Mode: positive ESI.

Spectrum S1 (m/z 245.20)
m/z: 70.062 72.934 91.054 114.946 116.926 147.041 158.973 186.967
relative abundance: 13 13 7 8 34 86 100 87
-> Likely inorganic or metal-containing ion. This scan alone may not settle the call. It comes off at 4.6 min.

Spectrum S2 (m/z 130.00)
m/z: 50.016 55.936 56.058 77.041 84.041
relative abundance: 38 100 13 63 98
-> Likely inorganic or metal-containing ion. This scan alone may not settle the call. It comes off at 4.6 min.

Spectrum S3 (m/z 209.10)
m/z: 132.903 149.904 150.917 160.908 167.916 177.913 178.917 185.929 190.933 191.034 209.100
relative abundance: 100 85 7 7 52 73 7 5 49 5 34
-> Likely inorganic or metal-containing ion. It comes off at 4.6 min.

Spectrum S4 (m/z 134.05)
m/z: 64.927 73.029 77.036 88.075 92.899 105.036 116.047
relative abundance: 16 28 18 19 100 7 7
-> Likely inorganic or metal-containing ion. This scan alone may not settle the call. It comes off at 4.5 min.

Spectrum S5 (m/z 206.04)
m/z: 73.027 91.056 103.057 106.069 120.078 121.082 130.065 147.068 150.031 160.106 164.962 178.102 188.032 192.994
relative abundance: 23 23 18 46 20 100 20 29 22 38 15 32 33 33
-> Likely inorganic or metal-containing ion. This scan alone may not settle the call. It comes off at 4.5 min.

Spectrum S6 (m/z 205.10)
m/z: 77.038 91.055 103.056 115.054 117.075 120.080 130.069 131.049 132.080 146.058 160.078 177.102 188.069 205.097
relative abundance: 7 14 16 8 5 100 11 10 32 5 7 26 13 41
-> Likely inorganic or metal-containing ion. This scan alone may not settle the call. It comes off at 4.6 min.

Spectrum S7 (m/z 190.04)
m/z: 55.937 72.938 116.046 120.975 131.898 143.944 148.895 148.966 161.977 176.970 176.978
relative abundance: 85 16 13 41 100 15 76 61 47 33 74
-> Likely inorganic or metal-containing ion. This scan alone may not settle the call. It comes off at 4.5 min.

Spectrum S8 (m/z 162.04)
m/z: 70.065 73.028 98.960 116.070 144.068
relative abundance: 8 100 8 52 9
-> Unknown. It comes off at 4.5 min.

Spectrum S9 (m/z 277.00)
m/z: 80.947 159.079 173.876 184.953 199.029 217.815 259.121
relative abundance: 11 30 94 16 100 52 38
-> Likely inorganic or metal-containing ion. This scan alone may not settle the call. It comes off at 4.6 min.

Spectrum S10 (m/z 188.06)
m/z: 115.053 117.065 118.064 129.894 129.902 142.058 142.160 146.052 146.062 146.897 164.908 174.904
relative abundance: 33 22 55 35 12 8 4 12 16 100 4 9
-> Likely inorganic or metal-containing ion. This scan alone may not settle the call. It comes off at 4.5 min.

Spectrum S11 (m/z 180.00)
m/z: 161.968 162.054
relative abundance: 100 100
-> Likely inorganic or metal-containing ion. This scan alone may not settle the call. It comes off at 4.6 min.

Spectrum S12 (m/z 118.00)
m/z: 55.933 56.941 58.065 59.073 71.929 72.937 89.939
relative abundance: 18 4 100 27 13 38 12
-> Likely inorganic or metal-containing ion. It comes off at 4.6 min.

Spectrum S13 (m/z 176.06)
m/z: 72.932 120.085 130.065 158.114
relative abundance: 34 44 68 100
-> Likely inorganic or metal-containing ion. This scan alone may not settle the call. It comes off at 4.5 min.

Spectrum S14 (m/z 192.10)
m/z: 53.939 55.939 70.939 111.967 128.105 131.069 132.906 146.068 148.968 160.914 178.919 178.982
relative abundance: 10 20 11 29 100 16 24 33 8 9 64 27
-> Likely inorganic or metal-containing ion. This scan alone may not settle the call. It comes off at 4.5 min.

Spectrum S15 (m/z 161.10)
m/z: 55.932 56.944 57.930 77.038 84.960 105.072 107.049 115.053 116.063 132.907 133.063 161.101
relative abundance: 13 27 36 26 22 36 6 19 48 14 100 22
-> Likely inorganic or metal-containing ion. This scan alone may not settle the call. It comes off at 4.6 min.

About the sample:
Source: Mus musculus
Mass spectrometer: ABI Sciex 5600 TripleTOF
Sample: material: serum; treatment: none (chow diet); genotype: Ahr heterozygous (Ahr+/-); chromatography: Reversed phase; ACQUITY UPLC BEH C18 (100 x 2.1mm,1.7um)
Data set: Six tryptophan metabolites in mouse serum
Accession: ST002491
